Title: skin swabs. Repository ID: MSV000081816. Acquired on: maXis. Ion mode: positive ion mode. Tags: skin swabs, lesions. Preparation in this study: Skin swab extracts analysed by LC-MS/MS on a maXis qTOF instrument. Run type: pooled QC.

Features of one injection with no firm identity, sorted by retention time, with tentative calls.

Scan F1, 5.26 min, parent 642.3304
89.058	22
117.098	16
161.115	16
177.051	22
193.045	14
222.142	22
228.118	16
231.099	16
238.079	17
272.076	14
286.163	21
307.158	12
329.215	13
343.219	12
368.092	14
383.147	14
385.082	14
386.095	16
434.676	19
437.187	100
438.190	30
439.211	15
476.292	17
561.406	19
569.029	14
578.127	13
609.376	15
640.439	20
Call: By mass alone: 89.058 C4H9O2+. Possible markers: 89.058 (polyethylene glycol unit). No confident formula. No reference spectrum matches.

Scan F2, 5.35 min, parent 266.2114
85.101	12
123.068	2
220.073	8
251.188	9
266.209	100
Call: Ion formula C14H29NNaO2+; adduct and structure open. This ion alone may not settle the call.

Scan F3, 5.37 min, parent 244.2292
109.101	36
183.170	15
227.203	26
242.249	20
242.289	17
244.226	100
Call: Tentative composition C14H30NO2+.

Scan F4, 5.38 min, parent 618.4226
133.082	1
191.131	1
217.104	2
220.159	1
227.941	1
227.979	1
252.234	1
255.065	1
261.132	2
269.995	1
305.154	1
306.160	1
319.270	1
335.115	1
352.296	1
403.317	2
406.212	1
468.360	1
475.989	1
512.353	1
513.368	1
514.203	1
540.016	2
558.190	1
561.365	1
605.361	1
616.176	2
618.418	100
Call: Tentative composition C30H61NNaO10+. This ion alone may not settle the call.

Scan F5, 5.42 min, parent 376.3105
194.137	9	C8H20NO4+
226.216	100	C14H28NO+
227.222	11
261.153	5
271.912	7
295.226	4	C18H31O3+
332.190	5
353.882	3
372.144	7
376.306	34	C20H42NO5+ (precursor)
Call: [M+H]+ of C20H41NO5; probably CCCCCCCCCCCC(=O)NCCOCCOCCOCCO or a near isomer. Likely class: Carboxylic acids and derivatives. Confidence 0.78.
Candidates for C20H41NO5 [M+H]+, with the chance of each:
0.78 CCCCCCCCCCCC(=O)NCCOCCOCCOCCO
0.22 something else

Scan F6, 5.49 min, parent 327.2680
117.105	8
213.167	5
217.191	5	C11H25N2O2+
219.114	9
223.115	9
226.217	100	C14H28NO+
245.788	8
267.165	5
268.261	7	C17H34NO+
270.182	7
283.125	9
285.278	11
286.288	4
299.268	6	C17H35N2O2+
310.230	12
Call: C18H35N2O3+; most likely C18H34N2O3 as [M+H]+. No structure assigned. This scan alone may not settle the call. Confidence 0.74.

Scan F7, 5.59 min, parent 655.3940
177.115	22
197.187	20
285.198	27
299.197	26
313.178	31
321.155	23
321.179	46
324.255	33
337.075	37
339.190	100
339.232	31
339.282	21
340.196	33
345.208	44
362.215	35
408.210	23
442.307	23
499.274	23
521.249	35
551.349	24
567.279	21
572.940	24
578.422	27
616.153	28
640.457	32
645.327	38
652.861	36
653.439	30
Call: Tentative composition C40H56NaO6+. This scan alone may not settle the call. Some main peaks are unassigned, so the spectrum may be mixed.

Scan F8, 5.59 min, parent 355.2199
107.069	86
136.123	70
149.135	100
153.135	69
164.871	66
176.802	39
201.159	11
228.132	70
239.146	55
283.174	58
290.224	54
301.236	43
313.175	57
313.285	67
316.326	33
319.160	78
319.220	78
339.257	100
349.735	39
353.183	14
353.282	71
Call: Precursor loses C3H6 to 313.175. By mass alone: 107.069 C4H11O3+. No confident formula. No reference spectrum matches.

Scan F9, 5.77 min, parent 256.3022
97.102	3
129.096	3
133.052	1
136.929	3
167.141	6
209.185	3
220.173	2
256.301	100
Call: Tentative composition C17H38N+. This scan alone may not settle the call.

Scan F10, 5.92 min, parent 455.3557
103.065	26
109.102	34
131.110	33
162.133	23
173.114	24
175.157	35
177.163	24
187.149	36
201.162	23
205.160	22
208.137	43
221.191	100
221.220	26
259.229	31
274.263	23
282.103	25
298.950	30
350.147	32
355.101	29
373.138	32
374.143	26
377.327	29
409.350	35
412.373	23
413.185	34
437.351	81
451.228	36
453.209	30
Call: Tentative composition C30H47O3+. This scan alone may not settle the call. Some main peaks are unassigned, so the spectrum may be mixed.

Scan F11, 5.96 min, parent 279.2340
82.073	49
123.118	100	C9H15+
127.077	40	C7H11O2+
135.117	89	C10H15+
136.121	43
137.133	79	C10H17+
151.162	7
159.115	53
160.121	38
163.142	15
167.107	44	C10H15O2+
179.142	59	C12H19O+
181.120	46	C11H17O2+
195.143	34
209.156	90
242.921	11
261.218	83
Call: C18H31O2+; most likely C18H30O2 as [M+H]+. No structure assigned. This scan alone may not settle the call. Confidence 0.75.

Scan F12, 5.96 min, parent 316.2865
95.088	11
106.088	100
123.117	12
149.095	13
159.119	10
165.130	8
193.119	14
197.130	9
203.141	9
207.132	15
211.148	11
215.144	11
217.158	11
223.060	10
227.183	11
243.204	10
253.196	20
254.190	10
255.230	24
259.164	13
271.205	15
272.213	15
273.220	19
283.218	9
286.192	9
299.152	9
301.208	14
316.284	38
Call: Tentative composition C18H38NO3+. This scan alone may not settle the call. Some main peaks are unassigned, so the spectrum may be mixed.

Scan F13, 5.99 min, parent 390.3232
212.237	2
240.232	100	C15H30NO+
241.234	13
311.256	5	C19H35O3+
362.330	4
390.320	40	C21H44NO5+ (precursor)
Call: C21H44NO5+; most likely C21H43NO5 as [M+H]+. No structure assigned. Confidence 0.82.
Candidates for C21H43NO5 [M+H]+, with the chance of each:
0.23 CCCCCCCCCCCCN(C=O)CCOCCOCCOCCO (in silico)
0.77 something else

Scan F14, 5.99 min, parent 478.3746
212.238	3
240.232	100	C15H30NO+
241.238	14
406.354	3
434.346	14	C23H48NO6+
450.379	4
478.374	67	C25H52NO7+ (precursor)
Call: Tentative composition C25H52NO7+. Confidence 0.54.
Candidates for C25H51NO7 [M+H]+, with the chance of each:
0.20 CCCCCCCCCCCCN(C=O)CCOCCOCCOCCOCCOCCO (in silico)
0.80 something else

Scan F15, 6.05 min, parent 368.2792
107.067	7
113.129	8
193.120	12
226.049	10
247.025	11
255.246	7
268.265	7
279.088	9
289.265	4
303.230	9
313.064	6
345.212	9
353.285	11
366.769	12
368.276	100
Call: Tentative composition C19H39NNaO4+. This ion alone may not settle the call.

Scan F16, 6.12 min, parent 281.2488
95.084	35	C7H11+
97.065	17	C6H9O+
97.103	39	C7H13+
97.128	15
101.064	11
109.102	25	C8H13+
111.118	43	C8H15+
119.081	17
125.132	25	C9H17+
133.100	17	C10H13+
137.101	12
139.152	21
147.114	35
153.131	16
161.133	23
163.145	15
165.124	18
175.147	16
179.139	37
179.178	14	C13H23+
193.156	18
207.181	12
211.168	16	C13H23O2+
222.231	13
245.227	47	C18H29+
246.230	23
263.238	100	C18H31O+
264.238	37
Call: Tentative composition C18H33O2+. Confidence 0.90.

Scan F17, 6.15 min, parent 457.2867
85.099	5
99.121	4
107.087	3
133.085	10	C6H13O3+
147.119	4
151.073	5	C9H11O2+
177.110	8	C8H17O4+
178.114	3
195.120	24	C12H19S+
196.121	5
197.109	4
205.161	3
235.173	3
290.272	4
303.231	3
311.150	4
339.156	5
351.139	6
352.154	5
363.309	21	C20H43O5+
369.155	4
374.155	3
377.323	100	C21H45O5+
378.322	36
379.323	6
380.336	7
395.299	4
455.306	3
Call: Tentatively CCCCCCCCCCCCCOCCOCCOCCOCCOS(=O)(=O)O or a related isomer (C21H44O8S, [M+H]+). Likely class: Organic sulfuric acids and derivatives. This scan alone may not settle the call. Confidence 0.54.
Candidates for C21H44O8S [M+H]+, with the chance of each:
0.54 CCCCCCCCCCCCCOCCOCCOCCOCCOS(=O)(=O)O
0.46 something else

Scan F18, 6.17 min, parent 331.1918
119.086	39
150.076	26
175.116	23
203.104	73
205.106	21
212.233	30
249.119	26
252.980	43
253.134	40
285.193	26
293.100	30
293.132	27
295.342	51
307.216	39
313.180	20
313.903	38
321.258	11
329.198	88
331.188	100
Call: Tentative composition C20H27O4+. This scan alone may not settle the call. Some main peaks are unassigned, so the spectrum may be mixed.

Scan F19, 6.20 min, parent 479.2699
145.086	4
177.109	4
193.025	3
195.127	4
205.144	4	C10H21O4+
207.132	4
211.137	4
217.106	5
239.186	5
291.193	3
291.273	4
307.017	5
315.181	3
378.383	5
394.344	3
399.307	100	C21H44NaO5+
399.384	3
400.313	25
400.968	4
401.260	5
436.182	3
440.144	4
442.286	4
465.275	4
468.248	4
477.279	3
477.322	3
479.267	7	C21H44NaO8S+ (precursor)
Call: Tentative composition C21H44NaO8S+. Likely class: Organic sulfuric acids and derivatives. This scan alone may not settle the call. Confidence 0.68.
Candidates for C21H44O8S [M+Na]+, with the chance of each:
0.31 CCCCCCCCCCCCCOCCOCCOCCOCCOS(=O)(=O)O
0.69 something else
